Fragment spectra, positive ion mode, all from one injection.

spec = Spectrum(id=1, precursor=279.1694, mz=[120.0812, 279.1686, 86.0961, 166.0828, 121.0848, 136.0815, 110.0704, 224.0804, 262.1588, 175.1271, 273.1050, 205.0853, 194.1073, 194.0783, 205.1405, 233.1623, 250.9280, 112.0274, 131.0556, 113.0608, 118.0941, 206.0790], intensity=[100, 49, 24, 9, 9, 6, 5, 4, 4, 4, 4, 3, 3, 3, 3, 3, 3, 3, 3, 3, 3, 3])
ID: Likely formula C15H22N2O3 ([M+H]+, ion C15H23N2O3+). This scan alone may not settle the call. RT 139 s.
Annotated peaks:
86.0961: C5H12N+ loss of C10H11NO3
120.0812: C8H10N+ loss of C7H13NO3
279.1686: C15H23N2O3+ (precursor)

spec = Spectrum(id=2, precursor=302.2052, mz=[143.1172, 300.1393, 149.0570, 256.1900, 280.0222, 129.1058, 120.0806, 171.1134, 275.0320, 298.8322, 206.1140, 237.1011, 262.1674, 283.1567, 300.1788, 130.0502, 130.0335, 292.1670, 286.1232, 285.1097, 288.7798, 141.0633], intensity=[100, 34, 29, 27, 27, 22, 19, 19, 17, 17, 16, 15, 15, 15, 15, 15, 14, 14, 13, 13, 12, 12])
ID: Best ion formula, uncertain: C14H28N3O4+. This spectrum alone may not be enough to confirm it. RT 140 s.

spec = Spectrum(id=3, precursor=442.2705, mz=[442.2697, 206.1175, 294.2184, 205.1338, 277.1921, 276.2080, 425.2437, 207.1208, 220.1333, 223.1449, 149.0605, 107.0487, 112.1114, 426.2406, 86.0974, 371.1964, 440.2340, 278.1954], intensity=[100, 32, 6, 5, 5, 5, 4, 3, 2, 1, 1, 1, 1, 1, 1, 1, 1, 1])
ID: Likely formula C25H35N3O4 ([M+H]+, ion C25H36N3O4+). RT 141 s.
Ranked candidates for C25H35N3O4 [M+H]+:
NCCCCN(CCCNC(=O)CCc1ccc(O)cc1)C(=O)CCc1ccc(O)cc1 (in silico) 11%
O=C(CCc1ccc(O)cc1)NCCCCNCCCNC(=O)CCc1ccc(O)cc1 (in silico) 5%
other 84%
Annotated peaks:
205.1338: C12H17N2O+
206.1175: C12H16NO2+
220.1333: C13H18NO2+
223.1449: C12H19N2O2+
276.2080: C16H26N3O+ loss of C9H10O3
277.1921: C16H25N2O2+ loss of C9H11NO2
294.2184: C16H28N3O2+ loss of C9H8O2
425.2437: C25H33N2O4+ loss of NH3
442.2697: C25H36N3O4+ (precursor)

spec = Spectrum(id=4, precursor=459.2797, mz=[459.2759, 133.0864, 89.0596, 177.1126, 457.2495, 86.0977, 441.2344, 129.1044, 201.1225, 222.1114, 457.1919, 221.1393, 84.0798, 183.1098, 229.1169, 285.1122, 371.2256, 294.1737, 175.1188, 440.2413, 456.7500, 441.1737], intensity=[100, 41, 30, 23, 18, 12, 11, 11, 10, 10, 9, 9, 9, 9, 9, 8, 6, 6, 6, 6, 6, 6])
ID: Low-mass fragments fit 89.0596 C4H9O2+, 86.0977 C5H12N+, 84.0798 C5H10N+. Commonly read as 89.0596 (polyethylene glycol unit), 86.0977 (leucine or isoleucine immonium), 84.0798 (lysine or pipecolate immonium), though other structures fit. No confident formula. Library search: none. RT 142 s.

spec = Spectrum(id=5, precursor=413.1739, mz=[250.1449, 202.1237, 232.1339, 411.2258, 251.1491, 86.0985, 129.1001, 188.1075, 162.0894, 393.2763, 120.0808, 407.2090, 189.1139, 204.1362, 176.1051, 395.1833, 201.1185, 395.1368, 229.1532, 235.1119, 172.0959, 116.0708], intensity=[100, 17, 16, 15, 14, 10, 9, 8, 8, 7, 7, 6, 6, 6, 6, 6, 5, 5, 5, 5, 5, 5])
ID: Best ion formula, uncertain: C19H29N2O6S+. RT 143 s.
Annotated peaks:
116.0708: C5H10NO2+
120.0808: C8H10N+
172.0959: C8H14NO3+
188.1075: C12H14NO+
189.1139: C9H17O4+
202.1237: C13H16NO+
232.1339: C14H18NO2+ loss of C5H11NO4S
250.1449: C14H20NO3+ loss of C5H9NO3S

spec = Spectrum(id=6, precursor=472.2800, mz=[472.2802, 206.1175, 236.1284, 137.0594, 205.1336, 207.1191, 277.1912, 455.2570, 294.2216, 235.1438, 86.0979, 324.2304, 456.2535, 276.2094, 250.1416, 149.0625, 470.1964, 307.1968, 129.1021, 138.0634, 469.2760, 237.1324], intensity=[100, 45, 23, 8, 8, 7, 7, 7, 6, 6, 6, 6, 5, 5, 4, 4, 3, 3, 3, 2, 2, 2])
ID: Best ion formula, uncertain: C26H38N3O5+. RT 144 s.
Ranked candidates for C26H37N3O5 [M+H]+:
COc1cc(CCC(=O)NCCCN(CCCCN)C(=O)CCc2ccc(O)cc2)ccc1O (in silico) 7%
COc1cc(CCC(=O)NCCCCNCCCNC(=O)CCc2ccc(O)cc2)ccc1O (in silico) 3%
other 90%
Annotated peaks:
129.1021: C6H13N2O+
137.0594: C8H9O2+
205.1336: C12H17N2O+
206.1175: C12H16NO2+
235.1438: C13H19N2O2+
236.1284: C13H18NO3+
250.1416: C9H20N3O5+
277.1912: C16H25N2O2+ loss of C10H13NO3
294.2216: C21H28N+ loss of C5H10N2O5
455.2570: C26H35N2O5+ loss of NH3
456.2535: C25H34N3O5+ loss of CH4
472.2802: C26H38N3O5+ (precursor)

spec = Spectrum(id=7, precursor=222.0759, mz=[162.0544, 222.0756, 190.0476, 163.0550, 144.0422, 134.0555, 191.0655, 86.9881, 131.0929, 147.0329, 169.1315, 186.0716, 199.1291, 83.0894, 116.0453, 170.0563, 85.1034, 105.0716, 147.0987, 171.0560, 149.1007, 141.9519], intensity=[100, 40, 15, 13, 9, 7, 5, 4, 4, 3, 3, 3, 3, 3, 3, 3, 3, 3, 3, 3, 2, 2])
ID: Likely formula C11H11NO4 ([M+H]+, ion C11H12NO4+). This scan alone may not settle the call. RT 144 s.
Annotated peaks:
162.0544: C9H8NO2+ loss of C2H4O2
222.0756: C11H12NO4+ (precursor)

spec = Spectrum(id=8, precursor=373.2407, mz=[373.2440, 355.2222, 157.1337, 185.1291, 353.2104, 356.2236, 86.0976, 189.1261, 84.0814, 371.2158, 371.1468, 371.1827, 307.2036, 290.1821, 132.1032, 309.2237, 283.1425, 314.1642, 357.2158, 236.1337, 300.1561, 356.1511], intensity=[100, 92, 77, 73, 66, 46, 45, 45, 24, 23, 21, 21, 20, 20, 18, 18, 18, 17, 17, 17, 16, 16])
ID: Precursor loses CH2O2 + H2O to 309.2237. Low-mass fragments fit 132.1032 C6H14NO2+, 86.0976 C5H12N+, 84.0814 C5H10N+. Commonly read as 86.0976 (leucine or isoleucine immonium), 84.0814 (lysine or pipecolate immonium), though other structures fit. No confident formula. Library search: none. RT 145 s.

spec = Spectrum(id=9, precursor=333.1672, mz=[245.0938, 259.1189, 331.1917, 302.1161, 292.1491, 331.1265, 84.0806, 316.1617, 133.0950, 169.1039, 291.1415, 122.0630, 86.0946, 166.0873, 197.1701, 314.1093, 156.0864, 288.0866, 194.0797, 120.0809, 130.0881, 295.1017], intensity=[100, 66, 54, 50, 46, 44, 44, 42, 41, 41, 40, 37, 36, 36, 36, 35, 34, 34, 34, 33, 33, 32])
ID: Precursor loses C8H13NO5 to 130.0881. Low-mass fragments fit 120.0809 C8H10N+, 84.0806 C5H10N+. Commonly read as 120.0809 (phenylalanine immonium), 84.0806 (lysine or pipecolate immonium), though other structures fit. No confident formula. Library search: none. RT 145 s.

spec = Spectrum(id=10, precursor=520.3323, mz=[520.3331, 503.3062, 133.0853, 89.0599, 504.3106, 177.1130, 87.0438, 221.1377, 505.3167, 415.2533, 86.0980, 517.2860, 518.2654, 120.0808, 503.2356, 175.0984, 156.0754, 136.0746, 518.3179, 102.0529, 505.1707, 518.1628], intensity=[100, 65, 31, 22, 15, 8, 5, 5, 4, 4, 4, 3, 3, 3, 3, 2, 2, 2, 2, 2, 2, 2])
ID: Likely undecaethylene glycol, OCCOCCOCCOCCOCCOCCOCCOCCOCCOCCOCCO (C22H46O12, [M+NH4]+). RT 147 s.
Ranked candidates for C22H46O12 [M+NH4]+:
undecaethylene glycol, OCCOCCOCCOCCOCCOCCOCCOCCOCCOCCOCCO 82%
other 18%
Annotated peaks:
87.0438: C4H7O2+
89.0599: C4H9O2+ from *CCOCCO
133.0853: C6H13O3+ from *CCOCCOCCO
177.1130: C8H17O4+ from *CCOCCOCCOCCO
221.1377: C10H21O5+ from *CCOCCOCCOCCOCCO
415.2533: C18H39O10+ from *OCCOCCOCCOCCOCCOCCOCCOCCOCCO
503.3062: C22H47O12+ loss of NH3
520.3331: C22H50NO12+ (precursor)

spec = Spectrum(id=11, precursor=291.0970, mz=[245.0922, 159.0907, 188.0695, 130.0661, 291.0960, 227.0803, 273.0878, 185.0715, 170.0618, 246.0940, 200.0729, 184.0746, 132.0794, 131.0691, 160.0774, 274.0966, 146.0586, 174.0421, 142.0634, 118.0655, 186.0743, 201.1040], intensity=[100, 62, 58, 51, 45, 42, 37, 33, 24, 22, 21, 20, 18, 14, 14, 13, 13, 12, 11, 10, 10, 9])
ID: [M+H]+ of C14H14N2O5; best candidate, uncertain: Malonyltryptophan, O=C(O)CC(=O)NC(Cc1c[nH]c2ccccc12)C(=O)O. RT 147 s.
Ranked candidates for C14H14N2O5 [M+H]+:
Malonyltryptophan, O=C(O)CC(=O)NC(Cc1c[nH]c2ccccc12)C(=O)O 66%
other 34%
Annotated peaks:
118.0655: C8H8N+ loss of C6H7NO5
130.0661: C9H8N+ loss of C5H7NO5
159.0907: C10H11N2+ loss of C4H4O5
174.0421: C9H6N2O2+•
184.0746: C12H10NO+ loss of C2H5NO4
185.0715: C11H9N2O+ loss of C3H6O4
188.0695: C11H10NO2+ loss of C3H5NO3
201.1040: C12H13N2O+ loss of C2H2O4
227.0803: C13H11N2O2+ loss of CH2O2 + H2O
245.0922: C13H13N2O3+ loss of CH2O2
273.0878: C14H13N2O4+ loss of H2O
274.0966: C14H14N2O4+•
291.0960: C14H15N2O5+ (precursor)

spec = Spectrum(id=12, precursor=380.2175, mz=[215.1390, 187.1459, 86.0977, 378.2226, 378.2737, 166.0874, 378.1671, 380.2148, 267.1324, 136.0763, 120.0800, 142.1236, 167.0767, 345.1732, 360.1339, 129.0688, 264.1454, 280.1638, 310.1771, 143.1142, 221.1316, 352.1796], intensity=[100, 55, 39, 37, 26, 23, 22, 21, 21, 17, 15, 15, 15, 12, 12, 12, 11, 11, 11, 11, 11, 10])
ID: Best ion formula, uncertain: C19H30N3O5+. RT 147 s.
Ranked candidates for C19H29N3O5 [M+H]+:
Thr-Ile-Phe, CCC(C)C(NC(=O)C(N)C(C)O)C(=O)NC(Cc1ccccc1)C(=O)O 14%
Leu-Thr-Phe, CC(C)CC(N)C(=O)NC(C(=O)NC(Cc1ccccc1)C(=O)O)C(C)O 9%
Thr-Leu-Phe, CC(C)CC(NC(=O)C(N)C(C)O)C(=O)NC(Cc1ccccc1)C(=O)O 5%
other 72%
Annotated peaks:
86.0977: C5H12N+
120.0800: C8H10N+
129.0688: C10H9+
136.0763: C8H10NO+
142.1236: C8H16NO+
166.0874: C9H12NO2+
187.1459: C9H19N2O2+ loss of C10H11NO3
215.1390: C10H19N2O3+ loss of C9H11NO2
221.1316: C17H17+ loss of C2H13N3O5
264.1454: C14H20N2O3+•
267.1324: C13H19N2O4+ loss of C6H11NO
310.1771: C15H24N3O4+ loss of C4H6O
380.2148: C19H30N3O5+ (precursor)

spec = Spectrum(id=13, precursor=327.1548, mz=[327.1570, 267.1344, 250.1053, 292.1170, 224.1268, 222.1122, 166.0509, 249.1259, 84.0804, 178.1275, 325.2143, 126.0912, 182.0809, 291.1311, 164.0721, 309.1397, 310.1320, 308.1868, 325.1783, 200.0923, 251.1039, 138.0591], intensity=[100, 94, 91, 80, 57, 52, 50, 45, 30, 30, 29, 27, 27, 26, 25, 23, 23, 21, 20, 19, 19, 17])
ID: Best ion formula, uncertain: C15H23N2O6+. RT 148 s.
Annotated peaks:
84.0804: C5H10N+
126.0912: C7H12NO+
164.0721: C9H10NO2+ loss of C6H13NO4
166.0509: C8H8NO3+ loss of C7H15NO3
182.0809: C9H12NO3+ loss of C6H11NO3
200.0923: C9H14NO4+ loss of C6H9NO2
222.1122: C12H16NO3+ loss of C3H7NO3
224.1268: C12H18NO3+ loss of C3H5NO3
251.1039: C12H15N2O4+ loss of C3H8O2
267.1344: C13H19N2O4+ loss of C2H4O2
292.1170: C15H18NO5+ loss of H2O + NH3
327.1570: C15H23N2O6+ (precursor)

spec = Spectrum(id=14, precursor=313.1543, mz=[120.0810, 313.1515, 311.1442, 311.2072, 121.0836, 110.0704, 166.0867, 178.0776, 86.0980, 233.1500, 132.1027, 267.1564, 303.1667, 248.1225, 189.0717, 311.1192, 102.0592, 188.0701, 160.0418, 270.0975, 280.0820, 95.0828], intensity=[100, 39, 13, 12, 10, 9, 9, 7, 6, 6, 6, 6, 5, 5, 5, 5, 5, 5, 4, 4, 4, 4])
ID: Tentatively Phe-Phe, NC(Cc1ccccc1)C(=O)NC(Cc1ccccc1)C(=O)O or a related isomer (C18H20N2O3, [M+H]+). RT 148 s.
Ranked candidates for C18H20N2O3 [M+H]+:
Phe-Phe, NC(Cc1ccccc1)C(=O)NC(Cc1ccccc1)C(=O)O 57%
other 43%
Annotated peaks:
120.0810: C8H10N+ loss of C10H11NO3
132.1027: C6H14NO2+ loss of C12H7NO
166.0867: C9H12NO2+ loss of C9H9NO
188.0701: C11H10NO2+ loss of C7H11NO
189.0717: C15H9+ loss of C3H12N2O3
313.1515: C18H21N2O3+ (precursor)

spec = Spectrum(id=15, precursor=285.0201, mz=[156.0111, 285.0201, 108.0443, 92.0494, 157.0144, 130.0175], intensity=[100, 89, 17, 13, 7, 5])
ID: [M+H]+ of C10H9ClN4O2S; best candidate, uncertain: Sulfachloropyridazine, Nc1ccc(S(=O)(=O)Nc2ccc(Cl)nn2)cc1. RT 149 s.
Ranked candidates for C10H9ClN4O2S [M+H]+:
Sulfachloropyridazine, Nc1ccc(S(=O)(=O)Nc2ccc(Cl)nn2)cc1 65%
Sulfaclozine, Nc1ccc(S(=O)(=O)Nc2cncc(Cl)n2)cc1 4%
other 31%
Annotated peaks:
92.0494: C6H6N+ loss of C4H4ClN3O2S
108.0443: C6H6NO+ loss of C4H4ClN3OS
130.0175: C4H5ClN3+ loss of C6H5NO2S
156.0111: C6H6NO2S+ loss of C4H4ClN3
285.0201: C10H10ClN4O2S+ (precursor)

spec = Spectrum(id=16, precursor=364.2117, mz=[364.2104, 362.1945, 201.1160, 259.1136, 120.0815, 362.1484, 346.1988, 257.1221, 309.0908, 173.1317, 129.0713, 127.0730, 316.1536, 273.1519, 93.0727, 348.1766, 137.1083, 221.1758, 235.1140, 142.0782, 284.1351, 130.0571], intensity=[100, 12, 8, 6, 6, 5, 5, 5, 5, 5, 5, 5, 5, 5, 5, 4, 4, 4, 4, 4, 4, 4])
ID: Best ion formula, uncertain: C20H30NO5+. This scan alone may not settle the call. RT 149 s.

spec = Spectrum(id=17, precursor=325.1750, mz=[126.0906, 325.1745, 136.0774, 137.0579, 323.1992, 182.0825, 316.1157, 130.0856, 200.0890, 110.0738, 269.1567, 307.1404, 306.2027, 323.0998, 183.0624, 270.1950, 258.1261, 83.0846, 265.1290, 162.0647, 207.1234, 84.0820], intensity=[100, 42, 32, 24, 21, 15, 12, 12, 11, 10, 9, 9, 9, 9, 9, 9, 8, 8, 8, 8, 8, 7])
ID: Low-mass fragments fit 84.0820 C5H10N+, 83.0846 C6H11+. No confident formula. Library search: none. RT 150 s.

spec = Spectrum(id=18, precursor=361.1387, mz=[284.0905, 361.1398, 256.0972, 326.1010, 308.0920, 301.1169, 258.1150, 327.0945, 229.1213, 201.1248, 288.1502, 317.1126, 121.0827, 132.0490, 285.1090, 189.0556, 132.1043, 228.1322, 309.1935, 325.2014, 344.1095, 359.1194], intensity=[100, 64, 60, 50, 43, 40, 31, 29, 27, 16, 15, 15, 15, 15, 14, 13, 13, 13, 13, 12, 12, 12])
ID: Precursor loses H2O + NH3 to 326.1010, C2H4O2 to 301.1169. No confident formula. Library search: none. RT 150 s.

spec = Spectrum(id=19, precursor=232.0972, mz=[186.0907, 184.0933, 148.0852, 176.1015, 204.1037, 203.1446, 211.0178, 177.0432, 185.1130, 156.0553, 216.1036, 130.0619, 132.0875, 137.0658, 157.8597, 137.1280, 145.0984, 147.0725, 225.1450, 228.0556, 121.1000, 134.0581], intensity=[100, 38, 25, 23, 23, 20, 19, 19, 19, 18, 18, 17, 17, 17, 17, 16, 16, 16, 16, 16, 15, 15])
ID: Likely formula C13H13NO3 ([M+H]+, ion C13H14NO3+). Some main peaks are unassigned, so the spectrum may be mixed. RT 150 s.

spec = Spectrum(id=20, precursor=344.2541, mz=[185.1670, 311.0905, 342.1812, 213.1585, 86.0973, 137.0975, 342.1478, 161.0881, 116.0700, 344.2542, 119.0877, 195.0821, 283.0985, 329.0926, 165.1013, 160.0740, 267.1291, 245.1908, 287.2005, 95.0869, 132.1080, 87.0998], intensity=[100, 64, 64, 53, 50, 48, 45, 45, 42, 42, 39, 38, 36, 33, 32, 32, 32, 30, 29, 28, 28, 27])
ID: The ion is C17H34N3O4+. This scan alone may not settle the call. RT 150 s.

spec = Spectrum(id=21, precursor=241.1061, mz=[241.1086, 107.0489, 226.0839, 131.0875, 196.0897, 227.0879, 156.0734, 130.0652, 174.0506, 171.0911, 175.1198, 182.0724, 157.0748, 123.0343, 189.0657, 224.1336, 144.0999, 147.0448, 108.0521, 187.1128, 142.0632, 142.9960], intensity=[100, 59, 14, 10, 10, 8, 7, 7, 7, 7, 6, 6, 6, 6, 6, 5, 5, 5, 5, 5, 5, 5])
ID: Low-mass fragments fit 130.0652 C9H8N+. No confident formula. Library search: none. RT 151 s.

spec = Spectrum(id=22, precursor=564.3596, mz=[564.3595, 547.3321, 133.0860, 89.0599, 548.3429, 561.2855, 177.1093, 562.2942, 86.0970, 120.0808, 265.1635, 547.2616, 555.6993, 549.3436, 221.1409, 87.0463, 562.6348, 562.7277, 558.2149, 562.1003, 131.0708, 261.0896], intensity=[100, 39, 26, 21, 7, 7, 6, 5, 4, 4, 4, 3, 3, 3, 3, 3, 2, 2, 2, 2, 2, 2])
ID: Likely dodecaethylene glycol, OCCOCCOCCOCCOCCOCCOCCOCCOCCOCCOCCOCCO (C24H50O13, [M+NH4]+). RT 152 s.
Ranked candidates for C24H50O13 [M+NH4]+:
dodecaethylene glycol, OCCOCCOCCOCCOCCOCCOCCOCCOCCOCCOCCOCCO 83%
other 17%
Annotated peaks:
89.0599: C4H9O2+ from *CCOCCO
131.0708: C6H11O3+
133.0860: C6H13O3+ from *CCOCCOCCO
265.1635: C12H25O6+ from *CCOCCOCCOCCOCCOCCO
547.3321: C24H51O13+ loss of NH3
564.3595: C24H54NO13+ (precursor)

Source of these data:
Source: Mus musculus
MS platform: maXis
Study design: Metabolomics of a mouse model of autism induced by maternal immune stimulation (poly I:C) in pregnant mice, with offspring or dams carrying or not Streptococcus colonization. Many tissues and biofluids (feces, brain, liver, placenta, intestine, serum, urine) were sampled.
Sample: treatment: poly I:C, Streptococcus; material: cecum
Project: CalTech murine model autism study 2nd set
